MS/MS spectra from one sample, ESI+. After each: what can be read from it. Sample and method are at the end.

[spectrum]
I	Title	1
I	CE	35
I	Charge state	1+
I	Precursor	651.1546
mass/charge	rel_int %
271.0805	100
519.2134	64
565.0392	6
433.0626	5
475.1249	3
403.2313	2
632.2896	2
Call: Composition C29H31O17+; not identified further. A better scan would help confirm this. Confidence 0.98. It comes off at 57.8 min.
Fragment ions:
  m/z 271.0805 C12H15O7+
  m/z 433.0626 C16H17O14+

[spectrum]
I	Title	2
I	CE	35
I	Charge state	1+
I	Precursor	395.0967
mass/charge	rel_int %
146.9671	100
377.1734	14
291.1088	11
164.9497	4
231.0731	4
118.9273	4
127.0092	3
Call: Composition C18H19O10+; not identified further. A better scan would help confirm this. Some main peaks are unassigned, so the spectrum may be mixed. It comes off at 57.9 min.

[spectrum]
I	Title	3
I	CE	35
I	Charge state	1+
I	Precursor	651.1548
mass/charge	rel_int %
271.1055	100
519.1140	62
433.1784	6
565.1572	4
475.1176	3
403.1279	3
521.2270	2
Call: Composition C29H31O17+; not identified further. A better scan would help confirm this. Some main peaks are unassigned, so the spectrum may be mixed. It comes off at 57.9 min.

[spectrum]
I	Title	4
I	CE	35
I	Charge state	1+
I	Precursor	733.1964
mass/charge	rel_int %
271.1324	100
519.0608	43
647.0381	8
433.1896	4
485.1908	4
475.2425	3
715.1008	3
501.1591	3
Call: Candidate ion formulas, none certain: C28H38N4O17P+, score 0.13. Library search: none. It comes off at 57.9 min.

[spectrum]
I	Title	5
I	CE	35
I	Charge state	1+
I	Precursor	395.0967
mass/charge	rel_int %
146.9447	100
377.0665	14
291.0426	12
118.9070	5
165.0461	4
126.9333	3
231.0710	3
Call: Composition C18H19O10+; not identified further. A better scan would help confirm this. Some main peaks are unassigned, so the spectrum may be mixed. It comes off at 57.9 min.

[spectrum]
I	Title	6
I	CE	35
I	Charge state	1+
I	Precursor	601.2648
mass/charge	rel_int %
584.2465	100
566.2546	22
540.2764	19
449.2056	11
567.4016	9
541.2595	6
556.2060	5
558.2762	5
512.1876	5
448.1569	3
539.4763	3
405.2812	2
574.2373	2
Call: Composition C33H37N4O7+; not identified further. A better scan would help confirm this. It comes off at 58.1 min.

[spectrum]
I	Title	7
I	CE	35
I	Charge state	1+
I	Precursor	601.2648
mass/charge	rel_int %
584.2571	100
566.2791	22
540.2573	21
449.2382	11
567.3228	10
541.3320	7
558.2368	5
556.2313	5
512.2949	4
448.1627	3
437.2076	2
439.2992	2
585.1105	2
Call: Composition C33H37N4O7+; not identified further. A better scan would help confirm this. Some main peaks are unassigned, so the spectrum may be mixed. It comes off at 58.2 min.

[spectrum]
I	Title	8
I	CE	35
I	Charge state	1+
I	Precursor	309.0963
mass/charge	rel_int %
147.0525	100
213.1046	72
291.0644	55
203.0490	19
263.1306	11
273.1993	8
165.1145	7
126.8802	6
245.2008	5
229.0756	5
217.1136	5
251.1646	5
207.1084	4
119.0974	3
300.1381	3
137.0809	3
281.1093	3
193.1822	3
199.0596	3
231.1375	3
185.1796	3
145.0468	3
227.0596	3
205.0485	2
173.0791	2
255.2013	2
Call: Ion formula probably C15H17O7+. A better scan would help confirm this. Some main peaks are unassigned, so the spectrum may be mixed. It comes off at 58.3 min.

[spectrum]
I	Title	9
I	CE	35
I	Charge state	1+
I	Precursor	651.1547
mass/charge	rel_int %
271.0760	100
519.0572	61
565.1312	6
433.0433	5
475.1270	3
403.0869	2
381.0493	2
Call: Composition C29H31O17+; not identified further. A better scan would help confirm this. Confidence 0.98. It comes off at 58.3 min.
Fragment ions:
  m/z 271.0760 C19H11O2+
  m/z 519.0572 C26H15O12+

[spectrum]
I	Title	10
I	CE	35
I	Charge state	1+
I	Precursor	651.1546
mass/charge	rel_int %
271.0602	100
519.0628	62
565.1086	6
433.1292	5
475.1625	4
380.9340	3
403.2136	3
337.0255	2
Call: Composition C29H31O17+; not identified further. A better scan would help confirm this. Confidence 0.98. It comes off at 58.3 min.
Fragment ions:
  m/z 271.0602 C15H11O5+
  m/z 433.1292 C25H21O7+
  m/z 519.0628 C19H19O17+

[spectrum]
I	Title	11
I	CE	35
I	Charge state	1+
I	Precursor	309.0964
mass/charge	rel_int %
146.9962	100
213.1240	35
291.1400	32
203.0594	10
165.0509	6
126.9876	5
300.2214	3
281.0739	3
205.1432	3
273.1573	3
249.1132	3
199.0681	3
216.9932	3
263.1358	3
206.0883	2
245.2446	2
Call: Ion formula probably C15H17O7+. A better scan would help confirm this. Some main peaks are unassigned, so the spectrum may be mixed. It comes off at 58.3 min.

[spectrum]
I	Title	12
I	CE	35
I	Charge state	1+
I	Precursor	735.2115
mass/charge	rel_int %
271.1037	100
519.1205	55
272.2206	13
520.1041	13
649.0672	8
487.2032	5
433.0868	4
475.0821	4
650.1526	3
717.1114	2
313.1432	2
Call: Candidate ion formulas, none certain: C28H40N4O17P+, score 0.12. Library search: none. It comes off at 58.5 min.

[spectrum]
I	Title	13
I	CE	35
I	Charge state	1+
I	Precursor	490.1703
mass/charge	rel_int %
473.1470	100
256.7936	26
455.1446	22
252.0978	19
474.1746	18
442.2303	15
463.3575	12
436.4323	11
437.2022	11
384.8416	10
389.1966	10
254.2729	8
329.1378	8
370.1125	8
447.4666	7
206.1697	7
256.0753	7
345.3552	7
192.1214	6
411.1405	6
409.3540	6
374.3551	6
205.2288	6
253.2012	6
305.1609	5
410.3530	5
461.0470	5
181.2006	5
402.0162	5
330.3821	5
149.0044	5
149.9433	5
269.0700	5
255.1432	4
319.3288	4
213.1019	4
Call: Candidate ion formulas, none certain: C16H34N3O10P2+, score 0.55. Assuming C16H34N3O10P2+: assigned ions: 473.1470 C16H31N2O10P2+, 370.1125 C8H26N3O9P2+, 329.1378 C11H27N2O5P2+, 305.1609 C14H25O7+, 269.0700 C9H19O5P2+, 252.0978 C11H14N3O4+, 213.1019 C13H13N2O+. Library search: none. It comes off at 58.5 min.

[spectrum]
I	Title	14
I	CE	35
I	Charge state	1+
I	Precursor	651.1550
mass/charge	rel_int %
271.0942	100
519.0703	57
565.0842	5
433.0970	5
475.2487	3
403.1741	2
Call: Composition C29H31O17+; not identified further. A better scan would help confirm this. It comes off at 58.7 min.

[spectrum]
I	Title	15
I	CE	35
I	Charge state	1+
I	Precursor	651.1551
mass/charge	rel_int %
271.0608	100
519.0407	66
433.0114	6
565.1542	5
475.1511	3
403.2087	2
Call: Composition C29H31O17+; not identified further. A better scan would help confirm this. Confidence 0.98. It comes off at 58.7 min.
Fragment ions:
  m/z 271.0608 C15H11O5+
  m/z 519.0407 C22H15O15+
  m/z 565.1542 C26H29O14+ (C3H2O3 lost)

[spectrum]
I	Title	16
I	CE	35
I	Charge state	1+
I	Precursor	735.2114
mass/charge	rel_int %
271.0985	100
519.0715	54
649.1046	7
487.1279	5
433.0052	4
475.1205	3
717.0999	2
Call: Candidate ion formulas, none certain: C28H40N4O17P+, score 0.09. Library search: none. It comes off at 58.8 min.

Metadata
Listed for the study as a whole: Petroselinum crispum, blank sample
Mass spectrometer: LTQ-FT (Thermo Fisher Scientific)
Run details: treatment: greenhouse grown; cultivar: Paramount; tissue: shoot; organism: Petroselinum crispum
Dataset: LC-MS analysis of parsley
Accession: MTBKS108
